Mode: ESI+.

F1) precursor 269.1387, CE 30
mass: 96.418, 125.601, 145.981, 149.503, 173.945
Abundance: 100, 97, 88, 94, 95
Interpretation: Ion formula probably C14H21O5+. This scan alone may not settle the call. Some main peaks are unassigned, so the spectrum may be mixed. The spectrum may be mixed. It comes off at 12.0 min.

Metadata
Species: Caenorhabditis elegans
Acquired on: Thermo Orbitrap ID-X Tribrid
This injection: material: whole worms (day 1 adults); method: positive mode lipidomics, C18; genotype: osm-8(dr170) ptr-23(dr180) double mutant; time: day 1 adult; medium: NGM plates with OP50, 51 mM NaCl; sample source: C.Elegans tissue
Data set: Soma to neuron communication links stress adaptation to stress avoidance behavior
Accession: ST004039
